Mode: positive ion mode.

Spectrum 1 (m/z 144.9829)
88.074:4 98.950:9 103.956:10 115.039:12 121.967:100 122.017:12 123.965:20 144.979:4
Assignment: Likely inorganic or metal-containing ion. Retention time: 3.0 min.

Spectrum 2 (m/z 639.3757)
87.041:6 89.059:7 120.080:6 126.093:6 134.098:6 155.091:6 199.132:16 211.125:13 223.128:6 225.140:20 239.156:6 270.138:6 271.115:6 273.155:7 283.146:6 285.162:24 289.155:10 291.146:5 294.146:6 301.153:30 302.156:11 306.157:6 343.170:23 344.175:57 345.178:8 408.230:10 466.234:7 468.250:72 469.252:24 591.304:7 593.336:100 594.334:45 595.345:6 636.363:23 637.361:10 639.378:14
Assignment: Ion C35H51N4O7+, likely [M+H]+ of C35H50N4O7; structure open. Likely class: Tetrapyrroles and derivatives. Retention time: 3.0 min.
Annotated peaks: 225.140: C15H17N2+ | 289.155: C16H21N2O3+ | 291.146: C14H19N4O3+ | 294.146: C14H20N3O4+ | 301.153: C14H23NO6+• | 343.170: C24H23O2+ | 344.175: C19H24N2O4+• | 408.230: C24H30N3O3+ | 466.234: C26H32N3O5+ | 468.250: C26H34N3O5+ | 593.336: C33H45N4O6+ | 639.378: C35H51N4O7+ precursor

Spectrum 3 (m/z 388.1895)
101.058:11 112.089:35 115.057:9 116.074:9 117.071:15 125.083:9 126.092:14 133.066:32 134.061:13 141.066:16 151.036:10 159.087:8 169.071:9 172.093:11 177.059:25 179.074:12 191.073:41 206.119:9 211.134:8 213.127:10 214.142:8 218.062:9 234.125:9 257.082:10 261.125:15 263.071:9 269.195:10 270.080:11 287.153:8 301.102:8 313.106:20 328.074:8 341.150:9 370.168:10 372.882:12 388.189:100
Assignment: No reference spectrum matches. Formula: undetermined. Low-mass fragments fit 141.066 C6H9N2O2+, 126.092 C7H12NO+. Retention time: 2.8 min.

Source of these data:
Organism or sample type: Homo sapiens
Mass spectrometer: maXis
Sample: extract: 90% ethanol-water; material: feces (swab extract)
Project: AMG Veg 500 09222016
Accession: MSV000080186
